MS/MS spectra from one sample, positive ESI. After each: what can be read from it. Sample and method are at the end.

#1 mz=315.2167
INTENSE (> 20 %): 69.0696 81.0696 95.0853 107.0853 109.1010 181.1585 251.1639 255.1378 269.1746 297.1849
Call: C17H31O5+; most likely C17H30O5 as [M+H]+. No structure assigned. This scan alone may not settle the call. Observed at 9.8 min.
Fragment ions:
  m/z 69.0696 C5H9+
  m/z 81.0696 C6H9+
  m/z 95.0853 C7H11+
  m/z 107.0853 C8H11+
  m/z 109.1010 C8H13+
  m/z 181.1585 C12H21O+
  m/z 251.1639 C15H23O3+ loss of C2H8O2
  m/z 269.1746 C15H25O4+ loss of C2H6O

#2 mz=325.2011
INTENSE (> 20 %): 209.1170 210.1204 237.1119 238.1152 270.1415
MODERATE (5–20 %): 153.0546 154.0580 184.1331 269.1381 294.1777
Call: Best ion formula, uncertain: C18H29O5+. This scan alone may not settle the call. Some main peaks are unassigned, so the spectrum may be mixed. Observed at 9.8 min.

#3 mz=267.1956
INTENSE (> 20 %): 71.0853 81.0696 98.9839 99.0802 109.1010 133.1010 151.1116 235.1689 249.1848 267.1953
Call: The ion is C16H27O3+. Observed at 9.9 min.
Fragment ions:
  m/z 71.0853 C5H11+
  m/z 81.0696 C6H9+
  m/z 99.0802 C6H11O+
  m/z 109.1010 C8H13+
  m/z 133.1010 C10H13+
  m/z 151.1116 C10H15O+
  m/z 235.1689 C15H23O2+ loss of CH4O
  m/z 249.1848 C16H25O2+ loss of H2O
  m/z 267.1953 C16H27O3+ precursor

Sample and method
Acquired on: Orbitrap Fusion Lumos
Preparation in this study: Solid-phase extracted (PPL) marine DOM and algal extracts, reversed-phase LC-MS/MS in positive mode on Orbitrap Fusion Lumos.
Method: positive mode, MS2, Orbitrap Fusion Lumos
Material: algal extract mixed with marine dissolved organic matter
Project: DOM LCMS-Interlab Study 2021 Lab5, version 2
